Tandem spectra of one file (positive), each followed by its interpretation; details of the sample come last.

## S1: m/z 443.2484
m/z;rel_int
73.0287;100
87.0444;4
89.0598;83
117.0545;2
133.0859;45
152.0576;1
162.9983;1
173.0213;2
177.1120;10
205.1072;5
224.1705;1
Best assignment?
Ion C19H39O11+, likely [M+H]+ of C19H38O11; structure open. RT 0.8 min.
Ranked candidates for C19H38O11 [M+H]+: O=COCCOCCOCCOCCOCCOCCOCCOCCOCCO (in silico): 0.17; O=C(O)CCOCCOCCOCCOCCOCCOCCOCCOCCO: 0.05; other: 0.78
Fragment ions: 205.1072 = C9H17O5+; 177.1120 = C8H17O4+; 133.0859 = C6H13O3+; 89.0598 = C4H9O2+; 87.0444 = C4H7O2+; 73.0287 = C3H5O2+

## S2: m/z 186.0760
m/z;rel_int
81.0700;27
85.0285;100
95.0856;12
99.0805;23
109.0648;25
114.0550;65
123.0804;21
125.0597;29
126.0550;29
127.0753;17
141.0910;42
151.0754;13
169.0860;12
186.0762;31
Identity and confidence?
Ion formula probably C8H12NO4+. RT 0.8 min.
Fragment ions: 186.0762 = C8H12NO4+ (precursor); 127.0753 = C7H11O2+ (loss of CHNO2); 126.0550 = C6H8NO2+ (loss of C2H4O2); 125.0597 = C7H9O2+ (loss of CH3NO2); 114.0550 = C5H8NO2+ (loss of C3H4O2); 109.0648 = C7H9O+ (loss of CH3NO3); 99.0805 = C6H11O+ (loss of C2HNO3); 95.0856 = C7H11+ (loss of CHNO4); 85.0285 = C4H5O2+; 81.0700 = C6H9+

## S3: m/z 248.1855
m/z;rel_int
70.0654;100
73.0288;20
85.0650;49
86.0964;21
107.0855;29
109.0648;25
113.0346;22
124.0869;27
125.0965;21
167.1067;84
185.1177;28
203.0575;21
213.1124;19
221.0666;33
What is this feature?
Ion formula probably C12H26NO4+. RT 1.0 min.
Fragment ions: 185.1177 = C10H17O3+ (loss of C2H9NO); 167.1067 = C10H15O2+ (loss of C2H11NO2); 125.0965 = C8H13O+; 109.0648 = C7H9O+; 107.0855 = C8H11+; 85.0650 = C5H9O+; 73.0288 = C3H5O2+

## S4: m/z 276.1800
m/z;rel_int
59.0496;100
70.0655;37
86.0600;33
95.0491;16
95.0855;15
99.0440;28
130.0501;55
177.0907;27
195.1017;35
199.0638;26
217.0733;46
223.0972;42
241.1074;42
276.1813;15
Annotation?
Ion formula probably C13H26NO5+. RT 1.0 min.
Fragment ions: 276.1813 = C13H26NO5+ (precursor); 195.1017 = C11H15O3+ (loss of C2H11NO2); 177.0907 = C11H13O2+ (loss of C2H13NO3); 99.0440 = C5H7O2+; 95.0855 = C7H11+; 95.0491 = C6H7O+; 59.0496 = C3H7O+

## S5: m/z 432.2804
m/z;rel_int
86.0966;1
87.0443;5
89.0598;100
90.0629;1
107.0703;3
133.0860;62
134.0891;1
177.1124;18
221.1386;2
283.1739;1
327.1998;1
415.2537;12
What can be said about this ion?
Likely Nonaethylene glycol, OCCOCCOCCOCCOCCOCCOCCOCCOCCO (C18H38O10, [M+NH4]+). Class: Organooxygen compounds. RT 1.0 min.
Ranked candidates for C18H38O10 [M+NH4]+: Nonaethylene glycol, OCCOCCOCCOCCOCCOCCOCCOCCOCCO: 0.88; other: 0.12
Fragment ions: 415.2537 = C18H39O10+ (loss of NH3); 177.1124 = C8H17O4+ (piece *CCOCCOCCOCCO); 133.0860 = C6H13O3+ (piece *CCOCCOCCO); 89.0598 = C4H9O2+ (piece *CCOCCO); 87.0443 = C4H7O2+

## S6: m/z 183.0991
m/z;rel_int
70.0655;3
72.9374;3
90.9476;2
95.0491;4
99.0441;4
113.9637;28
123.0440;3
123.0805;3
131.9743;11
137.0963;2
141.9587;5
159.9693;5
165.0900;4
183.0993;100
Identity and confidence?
Ion formula probably C6H11N6O+. This scan alone may not settle the call. RT 0.8 min.

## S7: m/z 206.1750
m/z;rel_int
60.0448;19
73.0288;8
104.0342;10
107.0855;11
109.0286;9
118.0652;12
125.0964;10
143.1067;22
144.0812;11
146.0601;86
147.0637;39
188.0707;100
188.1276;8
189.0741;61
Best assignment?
Ion formula probably C10H24NO3+. This scan alone may not settle the call. Much of the strong signal is not assigned to this ion. RT 0.9 min.

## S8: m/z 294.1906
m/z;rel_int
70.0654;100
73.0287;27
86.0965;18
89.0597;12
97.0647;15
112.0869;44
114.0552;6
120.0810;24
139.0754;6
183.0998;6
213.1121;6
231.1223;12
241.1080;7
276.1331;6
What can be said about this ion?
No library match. No confident formula. Small ions: 120.0810 C8H10N+, 89.0597 C4H9O2+, 86.0965 C5H12N+, 73.0287 C3H5O2+, 70.0654 C4H8N+. RT 0.8 min.

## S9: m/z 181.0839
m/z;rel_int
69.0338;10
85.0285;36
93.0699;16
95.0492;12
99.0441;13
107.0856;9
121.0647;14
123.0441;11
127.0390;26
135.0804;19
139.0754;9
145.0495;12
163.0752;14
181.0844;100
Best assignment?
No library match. No confident formula. Small ions: 93.0699 C7H9+, 85.0285 C4H5O2+, 69.0338 C4H5O+. RT 1.0 min.

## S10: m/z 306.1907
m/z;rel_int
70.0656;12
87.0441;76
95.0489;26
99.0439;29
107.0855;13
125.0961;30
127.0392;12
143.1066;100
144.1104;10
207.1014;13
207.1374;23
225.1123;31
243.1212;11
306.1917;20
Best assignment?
Ion C14H28NO6+, likely [M+NH4]+ of C14H24O6; structure open. RT 1.0 min.
Fragment ions: 306.1917 = C14H28NO6+ (precursor); 243.1212 = C12H19O5+ (loss of C2H9NO); 225.1123 = C12H17O4+ (loss of C2H11NO2); 207.1374 = C13H19O2+ (loss of CH9NO4); 207.1014 = C12H15O3+ (loss of C2H13NO3); 143.1066 = C8H15O2+; 127.0392 = C6H7O3+; 125.0961 = C8H13O+; 107.0855 = C8H11+; 99.0439 = C5H7O2+; 95.0489 = C6H7O+; 87.0441 = C4H7O2+

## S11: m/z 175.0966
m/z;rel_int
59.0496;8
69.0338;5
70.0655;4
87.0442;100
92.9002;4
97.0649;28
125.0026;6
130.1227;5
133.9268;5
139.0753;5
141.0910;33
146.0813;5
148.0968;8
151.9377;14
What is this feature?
Ion C8H15O4+, likely [M+H]+ of C8H14O4; structure open. RT 0.9 min.
Fragment ions: 139.0753 = C8H11O2+ (loss of 2 H2O); 97.0649 = C6H9O+ (loss of C2H6O3); 87.0442 = C4H7O2+ (loss of C4H8O2); 69.0338 = C4H5O+; 59.0496 = C3H7O+

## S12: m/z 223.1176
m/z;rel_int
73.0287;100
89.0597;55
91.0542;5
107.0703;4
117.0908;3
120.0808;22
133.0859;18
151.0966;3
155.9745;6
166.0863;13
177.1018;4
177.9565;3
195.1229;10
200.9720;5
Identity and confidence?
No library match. Formula candidates: C9H19O6+ 0.34. Small ions: 120.0808 C8H10N+, 89.0597 C4H9O2+, 73.0287 C3H5O2+. RT 0.8 min.

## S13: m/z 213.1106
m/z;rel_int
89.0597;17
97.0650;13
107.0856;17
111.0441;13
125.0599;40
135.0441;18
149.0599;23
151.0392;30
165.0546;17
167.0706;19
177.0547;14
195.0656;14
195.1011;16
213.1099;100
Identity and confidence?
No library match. No confident formula. Losses from the precursor: H2O to 195.1011. Small ions: 125.0599 C7H9O2+, 107.0856 C8H11+, 97.0650 C6H9O+, 89.0597 C4H9O2+. RT 1.0 min.

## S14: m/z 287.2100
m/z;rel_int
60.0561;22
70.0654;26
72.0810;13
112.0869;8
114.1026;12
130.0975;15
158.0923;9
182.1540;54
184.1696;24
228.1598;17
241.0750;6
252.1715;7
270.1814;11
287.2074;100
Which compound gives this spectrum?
Ion C13H27N4O3+, likely [M+H]+ of C13H26N4O3; structure open. RT 1.1 min.
Fragment ions: 287.2074 = C13H27N4O3+ (precursor); 270.1814 = C13H24N3O3+ (loss of NH3); 252.1715 = C13H22N3O2+ (loss of H2O + NH3); 228.1598 = C12H22NO3+ (loss of CH5N3); 184.1696 = C11H22NO+; 182.1540 = C11H20NO+; 158.0923 = C6H12N3O2+; 130.0975 = C5H12N3O+; 114.1026 = C5H12N3+; 112.0869 = C5H10N3+; 72.0810 = C4H10N+; 70.0654 = C4H8N+

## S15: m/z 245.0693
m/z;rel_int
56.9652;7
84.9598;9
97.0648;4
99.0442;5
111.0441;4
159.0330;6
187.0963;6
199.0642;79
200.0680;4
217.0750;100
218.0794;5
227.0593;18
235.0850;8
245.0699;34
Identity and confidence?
Likely metal adduct ion. RT 0.8 min.

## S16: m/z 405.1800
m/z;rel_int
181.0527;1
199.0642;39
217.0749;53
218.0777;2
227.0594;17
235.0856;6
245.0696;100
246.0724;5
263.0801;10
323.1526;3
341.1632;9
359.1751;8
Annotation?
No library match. Formula candidates: C16H29N4O6S+ 0.28. RT 0.9 min.

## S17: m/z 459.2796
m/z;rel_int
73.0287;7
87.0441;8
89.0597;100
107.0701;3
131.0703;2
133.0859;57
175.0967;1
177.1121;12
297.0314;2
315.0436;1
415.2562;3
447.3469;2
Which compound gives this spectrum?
Tentatively decaethylene glycol, OCCOCCOCCOCCOCCOCCOCCOCCOCCOCCO (C20H42O11, [M+H]+). Class: Organooxygen compounds. RT 0.9 min.
Ranked candidates for C20H42O11 [M+H]+: decaethylene glycol, OCCOCCOCCOCCOCCOCCOCCOCCOCCOCCO: 0.67; other: 0.33
Fragment ions: 177.1121 = C8H17O4+; 133.0859 = C6H13O3+; 89.0597 = C4H9O2+; 87.0441 = C4H7O2+; 73.0287 = C3H5O2+

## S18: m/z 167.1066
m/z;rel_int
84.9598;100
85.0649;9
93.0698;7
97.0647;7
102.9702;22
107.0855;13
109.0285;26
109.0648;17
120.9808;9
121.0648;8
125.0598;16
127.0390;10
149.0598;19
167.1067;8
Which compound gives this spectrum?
Ion C10H15O2+, likely [M+H]+ of C10H14O2; structure open. Much of the strong signal is not assigned to this ion. RT 1.0 min.

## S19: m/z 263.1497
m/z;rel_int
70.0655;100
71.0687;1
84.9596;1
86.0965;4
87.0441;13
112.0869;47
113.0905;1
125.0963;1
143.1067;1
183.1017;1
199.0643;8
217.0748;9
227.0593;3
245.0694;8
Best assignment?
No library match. Formula candidates: C13H19N4O2+ 0.48. Small ions: 87.0441 C4H7O2+, 70.0655 C4H8N+. RT 0.9 min.

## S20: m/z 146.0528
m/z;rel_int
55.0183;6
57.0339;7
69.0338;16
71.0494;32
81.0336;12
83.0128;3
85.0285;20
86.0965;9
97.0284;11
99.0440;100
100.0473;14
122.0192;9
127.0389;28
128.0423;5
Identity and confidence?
The ion is C6H9O4+. What was isolated is the M+1 isotope of that ion. RT 0.8 min.

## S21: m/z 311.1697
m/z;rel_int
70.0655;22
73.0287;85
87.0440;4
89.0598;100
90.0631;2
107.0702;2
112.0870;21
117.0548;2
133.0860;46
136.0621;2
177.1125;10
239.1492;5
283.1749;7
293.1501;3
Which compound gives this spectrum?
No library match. No confident formula. Small ions: 89.0598 C4H9O2+, 73.0287 C3H5O2+, 70.0655 C4H8N+. RT 1.0 min.

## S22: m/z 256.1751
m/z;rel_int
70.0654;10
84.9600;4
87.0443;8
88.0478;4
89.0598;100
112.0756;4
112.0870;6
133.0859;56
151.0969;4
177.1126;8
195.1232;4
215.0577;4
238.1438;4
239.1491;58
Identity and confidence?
Likely pentaethylene glycol, OCCOCCOCCOCCOCCO (C10H22O6, [M+NH4]+). Class: Organooxygen compounds. RT 0.8 min.
Ranked candidates for C10H22O6 [M+NH4]+: pentaethylene glycol, OCCOCCOCCOCCOCCO: 0.89; other: 0.11
Fragment ions: 239.1491 = C10H23O6+ (loss of NH3); 195.1232 = C8H19O5+ (piece *OCCOCCOCCOCCO); 177.1126 = C8H17O4+ (piece *CCOCCOCCOCCO); 151.0969 = C6H15O4+ (piece *OCCOCCOCCO); 133.0859 = C6H13O3+ (piece *CCOCCOCCO); 89.0598 = C4H9O2+ (piece *CCOCCO); 87.0443 = C4H7O2+

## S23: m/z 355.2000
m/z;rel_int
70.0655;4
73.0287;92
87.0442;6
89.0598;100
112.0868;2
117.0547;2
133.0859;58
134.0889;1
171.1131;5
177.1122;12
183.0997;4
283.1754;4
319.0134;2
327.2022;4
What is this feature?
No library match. No confident formula. Small ions: 89.0598 C4H9O2+, 87.0442 C4H7O2+, 73.0287 C3H5O2+. RT 0.9 min.

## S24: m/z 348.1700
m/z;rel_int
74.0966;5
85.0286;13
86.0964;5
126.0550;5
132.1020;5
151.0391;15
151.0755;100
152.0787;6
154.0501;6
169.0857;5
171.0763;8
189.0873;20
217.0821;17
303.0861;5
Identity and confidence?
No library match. No confident formula. Small ions: 171.0763 C7H11N2O3+, 154.0501 C7H8NO3+, 86.0964 C5H12N+, 85.0286 C4H5O2+, 74.0966 C4H12N+. RT 0.9 min.

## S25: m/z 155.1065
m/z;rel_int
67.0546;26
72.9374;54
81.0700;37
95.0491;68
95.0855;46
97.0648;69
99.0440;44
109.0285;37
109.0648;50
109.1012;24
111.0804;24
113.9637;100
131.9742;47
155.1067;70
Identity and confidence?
Ion C9H15O2+, likely [M+H]+ of C9H14O2; structure open. RT 1.0 min.
Fragment ions: 155.1067 = C9H15O2+ (precursor); 111.0804 = C7H11O+ (loss of C2H4O); 109.1012 = C8H13+ (loss of CH2O2); 109.0648 = C7H9O+ (loss of C2H6O); 99.0440 = C5H7O2+ (loss of C4H8); 97.0648 = C6H9O+ (loss of C3H6O); 95.0855 = C7H11+ (loss of C2H4O2); 95.0491 = C6H7O+ (loss of C3H8O); 81.0700 = C6H9+ (loss of C3H6O2); 67.0546 = C5H7+ (loss of C4H8O2)

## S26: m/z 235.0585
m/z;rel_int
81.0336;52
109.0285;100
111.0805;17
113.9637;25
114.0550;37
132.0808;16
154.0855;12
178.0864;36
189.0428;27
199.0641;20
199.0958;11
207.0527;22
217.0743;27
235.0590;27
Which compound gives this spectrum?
The ion is C12H11O5+. This scan alone may not settle the call. Much of the strong signal is not assigned to this ion. RT 0.9 min.

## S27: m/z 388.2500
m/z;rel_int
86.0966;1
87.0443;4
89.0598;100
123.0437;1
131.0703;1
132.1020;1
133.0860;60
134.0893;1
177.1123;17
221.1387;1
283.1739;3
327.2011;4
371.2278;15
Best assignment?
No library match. Formula candidates: C20H38NO4S+ 0.26. Small ions: 89.0598 C4H9O2+. RT 1.0 min.

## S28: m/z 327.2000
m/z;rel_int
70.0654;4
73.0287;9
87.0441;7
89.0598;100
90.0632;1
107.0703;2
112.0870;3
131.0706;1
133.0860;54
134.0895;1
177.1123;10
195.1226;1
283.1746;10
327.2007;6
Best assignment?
Likely heptaethylene glycol, OCCOCCOCCOCCOCCOCCOCCO (C14H30O8, [M+H]+). Class: Organooxygen compounds. RT 1.1 min.
Ranked candidates for C14H30O8 [M+H]+: heptaethylene glycol, OCCOCCOCCOCCOCCOCCOCCO: 0.74; other: 0.26
Fragment ions: 327.2007 = C14H31O8+ (precursor); 283.1746 = C12H27O7+ (loss of C2H4O); 177.1123 = C8H17O4+ (piece *CCOCCOCCOCCO); 133.0860 = C6H13O3+ (piece *CCOCCOCCO); 89.0598 = C4H9O2+ (piece *CCOCCO); 87.0441 = C4H7O2+; 73.0287 = C3H5O2+

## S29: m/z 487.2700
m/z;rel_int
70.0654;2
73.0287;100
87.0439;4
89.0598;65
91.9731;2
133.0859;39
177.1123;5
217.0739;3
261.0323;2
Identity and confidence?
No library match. Formula candidates: C28H39O7+ 0.55. Small ions: 89.0598 C4H9O2+, 73.0287 C3H5O2+. RT 0.9 min.

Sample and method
Source given for the study: environmental samples
MS platform: Q Exactive
Preparation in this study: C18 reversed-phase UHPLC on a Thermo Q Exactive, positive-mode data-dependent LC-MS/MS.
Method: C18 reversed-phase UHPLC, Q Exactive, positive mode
Study: EMP 500 Metabolomics
